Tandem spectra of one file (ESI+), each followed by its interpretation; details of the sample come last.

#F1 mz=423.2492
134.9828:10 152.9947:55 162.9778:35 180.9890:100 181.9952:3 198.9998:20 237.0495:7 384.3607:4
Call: Tentatively dibutyl 2-dibutoxyphosphorylbutanedioate, CCCCOC(=O)CC(C(=O)OCCCC)P(=O)(OCCCC)OCCCC (C20H39O7P, [M+H]+). (p = 0.64). Retention time: 658 s.
Candidates for C20H39O7P [M+H]+, with the chance of each: 64% dibutyl 2-dibutoxyphosphorylbutanedioate, CCCCOC(=O)CC(C(=O)OCCCC)P(=O)(OCCCC)OCCCC; 36% none of these
Assigned peaks: m/z 134.9828 C3H4O4P+; m/z 152.9947 C3H6O5P+; m/z 162.9778 C4H4O5P+; m/z 180.9890 C4H6O6P+; m/z 198.9998 C4H8O7P+; m/z 237.0495 C8H14O6P+ loss of C12H26O

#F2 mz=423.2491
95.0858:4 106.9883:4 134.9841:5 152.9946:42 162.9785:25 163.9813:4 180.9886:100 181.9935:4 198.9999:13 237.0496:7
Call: Tentatively dibutyl 2-dibutoxyphosphorylbutanedioate, CCCCOC(=O)CC(C(=O)OCCCC)P(=O)(OCCCC)OCCCC (C20H39O7P, [M+H]+). Class: Organic phosphonic acids and derivatives. (p = 0.64). Retention time: 660 s.
Candidates for C20H39O7P [M+H]+, with the chance of each: 64% dibutyl 2-dibutoxyphosphorylbutanedioate, CCCCOC(=O)CC(C(=O)OCCCC)P(=O)(OCCCC)OCCCC; 36% none of these
Assigned peaks: m/z 134.9841 C3H4O4P+; m/z 152.9946 C3H6O5P+; m/z 162.9785 C4H4O5P+; m/z 180.9886 C4H6O6P+; m/z 198.9999 C4H8O7P+; m/z 237.0496 C8H14O6P+ loss of C12H26O

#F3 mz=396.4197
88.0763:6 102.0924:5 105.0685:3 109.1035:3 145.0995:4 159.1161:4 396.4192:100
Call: Ion formula probably C26H54NO+. A better scan would help confirm this. Retention time: 665 s.

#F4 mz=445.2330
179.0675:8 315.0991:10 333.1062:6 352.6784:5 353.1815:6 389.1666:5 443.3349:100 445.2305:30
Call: Ion formula probably C20H39NaO7P+. Some main peaks are unassigned, so the spectrum may be mixed. Retention time: 677 s.

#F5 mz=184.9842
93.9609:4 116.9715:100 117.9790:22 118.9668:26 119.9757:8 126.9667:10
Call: Reads as inorganic or metal-containing ion. (p = 0.80). Retention time: 686 s.

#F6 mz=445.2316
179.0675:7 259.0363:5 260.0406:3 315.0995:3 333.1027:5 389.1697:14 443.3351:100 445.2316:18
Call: Ion formula probably C20H39NaO7P+. Some main peaks are unassigned, so the spectrum may be mixed. Retention time: 688 s.

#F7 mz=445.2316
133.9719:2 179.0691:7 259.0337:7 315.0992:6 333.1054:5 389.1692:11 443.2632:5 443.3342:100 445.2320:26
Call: Ion formula probably C20H39NaO7P+. Some main peaks are unassigned, so the spectrum may be mixed. Retention time: 710 s.

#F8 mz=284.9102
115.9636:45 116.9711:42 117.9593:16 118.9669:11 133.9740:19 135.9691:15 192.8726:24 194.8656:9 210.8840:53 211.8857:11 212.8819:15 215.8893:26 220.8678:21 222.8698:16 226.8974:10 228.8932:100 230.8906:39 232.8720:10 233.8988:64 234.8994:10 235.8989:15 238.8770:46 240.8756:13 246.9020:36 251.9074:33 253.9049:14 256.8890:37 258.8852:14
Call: Reads as inorganic or metal-containing ion. (p = 0.80). Retention time: 724 s.

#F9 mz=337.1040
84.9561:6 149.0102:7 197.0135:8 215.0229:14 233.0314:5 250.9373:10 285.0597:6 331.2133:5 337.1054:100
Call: Ion formula probably C18H18NaO5+. A better scan would help confirm this. Retention time: 736 s.

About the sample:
Sample origin: Homo sapiens
Instrument: maXis
Preparation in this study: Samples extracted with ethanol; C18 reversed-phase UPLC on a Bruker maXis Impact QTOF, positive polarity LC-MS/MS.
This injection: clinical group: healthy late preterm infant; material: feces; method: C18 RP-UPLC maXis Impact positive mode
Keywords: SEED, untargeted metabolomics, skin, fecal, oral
